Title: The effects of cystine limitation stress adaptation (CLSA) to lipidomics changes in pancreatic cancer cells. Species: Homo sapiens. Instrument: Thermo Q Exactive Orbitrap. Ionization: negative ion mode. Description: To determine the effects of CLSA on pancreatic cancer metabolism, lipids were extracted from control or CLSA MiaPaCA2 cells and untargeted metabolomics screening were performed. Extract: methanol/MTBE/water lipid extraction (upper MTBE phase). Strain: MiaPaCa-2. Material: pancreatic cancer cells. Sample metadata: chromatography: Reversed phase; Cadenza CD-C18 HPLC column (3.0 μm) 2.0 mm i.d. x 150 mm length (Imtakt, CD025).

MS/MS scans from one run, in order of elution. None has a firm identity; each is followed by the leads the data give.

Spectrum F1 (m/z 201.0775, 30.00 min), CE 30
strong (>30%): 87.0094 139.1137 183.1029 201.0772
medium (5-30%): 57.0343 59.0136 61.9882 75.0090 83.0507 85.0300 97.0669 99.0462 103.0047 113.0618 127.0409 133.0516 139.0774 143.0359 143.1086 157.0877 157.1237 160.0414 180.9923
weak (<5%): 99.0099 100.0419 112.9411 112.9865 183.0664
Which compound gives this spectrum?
Ion formula probably C9H13O5-. The spectrum may be mixed.
Assigned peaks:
- 57.0343 C3H5O-
- 59.0136 C2H3O2-
- 75.0090 C2H3O3-
- 83.0507 C5H7O-
- 85.0300 C4H5O2-
- 87.0094 C3H3O3-
- 97.0669 C6H9O-
- 103.0047 C3H3O4- loss of C6H10O
- 113.0618 C6H9O2- loss of C3H4O3
- 127.0409 C6H7O3- loss of C3H6O2
- 133.0516 C5H9O4- loss of C4H4O
- 139.0774 C8H11O2- loss of CH2O3
- 143.0359 C6H7O4- loss of C3H6O
- 157.0877 C8H13O3- loss of CO2
- 183.0664 C9H11O4- loss of H2O
- 201.0772 precursor

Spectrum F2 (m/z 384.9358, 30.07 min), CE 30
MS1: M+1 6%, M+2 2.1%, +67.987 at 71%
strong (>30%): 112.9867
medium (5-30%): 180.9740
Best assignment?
Probably not a sample metabolite as such: salt cluster ion, C6O6F9Na2-.

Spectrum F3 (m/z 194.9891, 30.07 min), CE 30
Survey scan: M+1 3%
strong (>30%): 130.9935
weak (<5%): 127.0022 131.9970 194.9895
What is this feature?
Ion formula probably C4HF6O2-.
Assigned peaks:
- 130.9935 C3F5- loss of CHFO2
- 194.9895 precursor
Candidates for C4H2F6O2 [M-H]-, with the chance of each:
- 3,3,3-trifluoro-2-(trifluoromethyl)propanoic acid, O=C(O)C(C(F)(F)F)C(F)(F)F (30%)
- something else (70%)

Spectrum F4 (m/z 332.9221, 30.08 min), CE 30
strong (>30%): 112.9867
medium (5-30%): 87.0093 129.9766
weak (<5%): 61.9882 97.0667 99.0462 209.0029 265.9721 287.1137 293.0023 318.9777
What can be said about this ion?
Reads as inorganic or metal-containing ion. The spectrum may be mixed.

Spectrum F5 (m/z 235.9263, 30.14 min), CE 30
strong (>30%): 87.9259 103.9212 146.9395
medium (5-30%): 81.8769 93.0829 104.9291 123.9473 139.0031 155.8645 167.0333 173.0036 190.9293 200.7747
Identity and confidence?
Reads as inorganic or metal-containing ion.

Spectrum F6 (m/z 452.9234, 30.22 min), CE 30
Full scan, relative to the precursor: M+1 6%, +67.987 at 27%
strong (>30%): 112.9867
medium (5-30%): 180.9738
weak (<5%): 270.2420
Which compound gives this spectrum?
Probably not a sample metabolite as such: salt cluster ion, C7H3O10F6Na4-.

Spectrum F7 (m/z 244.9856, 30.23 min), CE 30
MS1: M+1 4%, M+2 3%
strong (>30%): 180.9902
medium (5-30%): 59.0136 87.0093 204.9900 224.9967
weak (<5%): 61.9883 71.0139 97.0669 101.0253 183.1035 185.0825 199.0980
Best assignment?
Formula candidates: C8H6O7P- 0.73. Top candidate: [M-H]- of C8H7O7P. Under C8H6O7P-: assigned ions: 87.0093 C3H3O3-, 59.0136 C2H3O2-.

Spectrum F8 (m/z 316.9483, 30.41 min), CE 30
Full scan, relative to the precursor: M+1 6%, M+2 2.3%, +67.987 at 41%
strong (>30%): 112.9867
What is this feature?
Probably not a sample metabolite as such: salt cluster ion, C5HO6F6Na2-.

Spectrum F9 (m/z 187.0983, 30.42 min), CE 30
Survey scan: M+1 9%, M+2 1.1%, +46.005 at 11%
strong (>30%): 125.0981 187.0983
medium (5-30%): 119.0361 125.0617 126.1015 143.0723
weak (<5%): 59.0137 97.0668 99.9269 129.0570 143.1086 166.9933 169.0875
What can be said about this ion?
Ion formula probably C9H15O4-. The call may need more than this one scan.
Assigned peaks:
- 59.0137 C2H3O2-
- 125.0617 C7H9O2- loss of C2H6O2
- 125.0981 C8H13O- loss of CH2O3
- 143.0723 C7H11O3- loss of C2H4O
- 187.0983 precursor

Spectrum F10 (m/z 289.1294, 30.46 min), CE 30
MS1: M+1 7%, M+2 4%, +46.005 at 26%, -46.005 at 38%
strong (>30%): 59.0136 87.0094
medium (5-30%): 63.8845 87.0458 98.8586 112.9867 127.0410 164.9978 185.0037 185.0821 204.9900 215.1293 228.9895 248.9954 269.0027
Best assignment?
Mass differences fit C2H2O3 to 215.1293. Formula candidates: C13H21O7- 0.62. Under C13H21O7-: peaks explained: 215.1293 C11H19O4-, 185.0821 C9H13O4-, 127.0410 C6H7O3-, 87.0458 C4H7O2-, 87.0094 C3H3O3-, 59.0136 C2H3O2-.

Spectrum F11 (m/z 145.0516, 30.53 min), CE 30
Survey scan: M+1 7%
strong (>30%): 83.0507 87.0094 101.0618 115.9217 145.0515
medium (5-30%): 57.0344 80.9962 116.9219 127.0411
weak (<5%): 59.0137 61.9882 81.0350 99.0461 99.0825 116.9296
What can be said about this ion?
Ion formula probably C6H9O4-.
Assigned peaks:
- 57.0344 C3H5O- loss of C3H4O3
- 59.0137 C2H3O2- loss of C4H6O2
- 81.0350 C5H5O- loss of CH2O2 + H2O
- 83.0507 C5H7O- loss of CH2O3
- 87.0094 C3H3O3- loss of C3H6O
- 101.0618 C5H9O2- loss of CO2
- 127.0411 C6H7O3- loss of H2O
- 145.0515 precursor

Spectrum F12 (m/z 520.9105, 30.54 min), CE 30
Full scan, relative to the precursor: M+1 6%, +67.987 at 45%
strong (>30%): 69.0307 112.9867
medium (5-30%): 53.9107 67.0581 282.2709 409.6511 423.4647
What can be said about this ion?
Reads as inorganic or metal-containing ion. A better scan would help confirm this.

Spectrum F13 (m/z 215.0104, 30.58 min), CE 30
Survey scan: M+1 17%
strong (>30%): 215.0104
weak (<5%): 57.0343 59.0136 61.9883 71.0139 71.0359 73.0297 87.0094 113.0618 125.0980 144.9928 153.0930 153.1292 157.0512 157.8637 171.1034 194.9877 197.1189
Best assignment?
Fragments with one fitting formula: 87.0094 C3H3O3-, 73.0297 C3H5O2-, 71.0139 C3H3O2-, 59.0136 C2H3O2-, 57.0343 C3H5O-.

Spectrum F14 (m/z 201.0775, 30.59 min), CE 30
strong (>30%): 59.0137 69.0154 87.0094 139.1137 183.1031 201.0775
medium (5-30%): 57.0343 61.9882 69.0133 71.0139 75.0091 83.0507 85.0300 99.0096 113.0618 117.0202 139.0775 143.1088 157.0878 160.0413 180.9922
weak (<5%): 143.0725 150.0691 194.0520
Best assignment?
Ion formula probably C9H13O5-. A better scan would help confirm this. The spectrum may be mixed.
Assigned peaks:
- 57.0343 C3H5O-
- 59.0137 C2H3O2-
- 71.0139 C3H3O2-
- 75.0091 C2H3O3-
- 83.0507 C5H7O-
- 85.0300 C4H5O2-
- 87.0094 C3H3O3-
- 99.0096 C4H3O3-
- 113.0618 C6H9O2- loss of C3H4O3
- 117.0202 C4H5O4- loss of C5H8O
- 139.0775 C8H11O2- loss of CH2O3
- 143.0725 C7H11O3- loss of C2H2O2
- 157.0878 C8H13O3- loss of CO2
- 201.0775 precursor

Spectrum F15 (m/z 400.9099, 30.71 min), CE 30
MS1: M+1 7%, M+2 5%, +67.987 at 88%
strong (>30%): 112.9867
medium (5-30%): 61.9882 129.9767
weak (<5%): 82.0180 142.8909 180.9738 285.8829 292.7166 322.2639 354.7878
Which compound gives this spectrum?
Reads as inorganic or metal-containing ion.

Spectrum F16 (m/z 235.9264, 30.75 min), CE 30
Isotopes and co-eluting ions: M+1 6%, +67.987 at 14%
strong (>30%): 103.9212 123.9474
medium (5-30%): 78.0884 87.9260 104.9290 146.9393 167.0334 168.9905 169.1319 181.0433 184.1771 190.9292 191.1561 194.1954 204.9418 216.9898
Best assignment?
Reads as inorganic or metal-containing ion.

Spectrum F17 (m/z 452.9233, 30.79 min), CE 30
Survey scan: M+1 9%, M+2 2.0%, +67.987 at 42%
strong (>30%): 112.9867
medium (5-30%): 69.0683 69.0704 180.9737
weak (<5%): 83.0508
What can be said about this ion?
Probably not a sample metabolite as such: salt cluster ion, C7H7O14Na6-. A better scan would help confirm this.

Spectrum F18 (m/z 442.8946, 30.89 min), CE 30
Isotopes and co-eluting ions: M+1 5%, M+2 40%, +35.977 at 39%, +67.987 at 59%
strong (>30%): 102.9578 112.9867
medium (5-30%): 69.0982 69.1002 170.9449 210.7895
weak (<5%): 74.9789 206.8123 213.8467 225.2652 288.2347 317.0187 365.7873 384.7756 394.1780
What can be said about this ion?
Reads as inorganic or metal-containing ion.

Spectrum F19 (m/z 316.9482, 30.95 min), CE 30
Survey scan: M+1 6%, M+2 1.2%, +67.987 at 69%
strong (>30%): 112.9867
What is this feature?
Probably not a sample metabolite as such: salt cluster ion, C5HO6F6Na2-.
